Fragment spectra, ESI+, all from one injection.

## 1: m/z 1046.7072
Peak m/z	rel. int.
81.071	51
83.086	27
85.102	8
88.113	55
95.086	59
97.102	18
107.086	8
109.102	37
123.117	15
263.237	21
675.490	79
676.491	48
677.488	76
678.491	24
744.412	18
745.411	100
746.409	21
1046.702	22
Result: Fragments with one fitting formula: 123.117 C9H15+, 109.102 C8H13+, 107.086 C8H11+, 97.102 C7H13+, 95.086 C7H11+, 88.113 C5H14N+, 85.102 C6H13+, 83.086 C6H11+, 81.071 C6H9+. No formula scored well. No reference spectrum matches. Retention 984 s.

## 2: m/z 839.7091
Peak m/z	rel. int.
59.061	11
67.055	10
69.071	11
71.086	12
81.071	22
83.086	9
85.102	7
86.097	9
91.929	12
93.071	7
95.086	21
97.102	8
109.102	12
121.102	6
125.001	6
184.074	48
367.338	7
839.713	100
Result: Fragments with one fitting formula: 121.102 C9H13+, 109.102 C8H13+, 97.102 C7H13+, 95.086 C7H11+, 93.071 C7H9+, 86.097 C5H12N+, 85.102 C6H13+, 83.086 C6H11+, 81.071 C6H9+, 71.086 C5H11+, 69.071 C5H9+, 67.055 C5H7+, 59.061 C2H7N2+. No formula scored well. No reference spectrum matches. Retention 981 s.

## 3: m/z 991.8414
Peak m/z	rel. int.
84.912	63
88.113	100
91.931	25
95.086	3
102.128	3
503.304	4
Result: Best ion formula, uncertain: C63H111N2O6+. Another ion of the same compound would help confirm this. Retention 981 s.
Fragment ions: 88.113 C5H14N+

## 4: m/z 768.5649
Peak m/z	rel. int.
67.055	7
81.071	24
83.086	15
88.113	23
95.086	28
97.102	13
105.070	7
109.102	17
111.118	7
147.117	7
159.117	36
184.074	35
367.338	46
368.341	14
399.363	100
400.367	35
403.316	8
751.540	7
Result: Fragments with one fitting formula: 159.117 C12H15+, 111.118 C8H15+, 109.102 C8H13+, 105.070 C8H9+, 97.102 C7H13+, 95.086 C7H11+, 88.113 C5H14N+, 83.086 C6H11+, 81.071 C6H9+, 67.055 C5H7+. No formula scored well. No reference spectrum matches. Retention 984 s.

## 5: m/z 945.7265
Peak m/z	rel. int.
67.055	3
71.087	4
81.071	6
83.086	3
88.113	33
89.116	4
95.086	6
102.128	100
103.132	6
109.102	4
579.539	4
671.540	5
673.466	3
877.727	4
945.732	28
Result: Ion formula C59H102KO6+; adduct and structure open. Another ion of the same compound would help confirm this. Much of the strong signal is not assigned to this ion. Retention 982 s.

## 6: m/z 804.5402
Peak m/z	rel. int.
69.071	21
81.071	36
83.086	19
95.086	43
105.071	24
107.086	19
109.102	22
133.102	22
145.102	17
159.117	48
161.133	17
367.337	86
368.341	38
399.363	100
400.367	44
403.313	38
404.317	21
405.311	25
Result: Fragments with one fitting formula: 145.102 C11H13+, 133.102 C10H13+, 109.102 C8H13+, 107.086 C8H11+, 105.071 C8H9+, 95.086 C7H11+, 83.086 C6H11+, 81.071 C6H9+, 69.071 C5H9+. No formula scored well. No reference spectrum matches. Retention 980 s.

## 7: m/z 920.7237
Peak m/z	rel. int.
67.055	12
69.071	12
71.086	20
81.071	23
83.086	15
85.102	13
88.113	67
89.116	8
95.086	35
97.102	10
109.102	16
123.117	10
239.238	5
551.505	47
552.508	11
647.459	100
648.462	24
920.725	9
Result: Fragments with one fitting formula: 123.117 C9H15+, 109.102 C8H13+, 97.102 C7H13+, 95.086 C7H11+, 88.113 C5H14N+, 85.102 C6H13+, 83.086 C6H11+, 81.071 C6H9+, 71.086 C5H11+, 69.071 C5H9+, 67.055 C5H7+. No formula scored well. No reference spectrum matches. Retention 985 s.

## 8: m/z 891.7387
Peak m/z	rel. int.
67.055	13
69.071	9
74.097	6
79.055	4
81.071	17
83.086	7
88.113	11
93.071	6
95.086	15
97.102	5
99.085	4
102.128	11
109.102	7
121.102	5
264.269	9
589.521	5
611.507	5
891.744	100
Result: Best ion formula, uncertain: C56H100NaO6+. Retention 980 s.
Fragment ions: 891.744 C56H100NaO6+ (precursor) | 121.102 C9H13+ | 109.102 C8H13+ | 97.102 C7H13+ | 95.086 C7H11+ | 93.071 C7H9+ | 83.086 C6H11+ | 81.071 C6H9+ | 79.055 C6H7+ | 69.071 C5H9+ | 67.055 C5H7+

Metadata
Mass spectrometer: Q-Exactive
Preparation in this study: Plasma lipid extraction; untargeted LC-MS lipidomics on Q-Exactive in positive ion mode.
Run type: pooled QC
Study: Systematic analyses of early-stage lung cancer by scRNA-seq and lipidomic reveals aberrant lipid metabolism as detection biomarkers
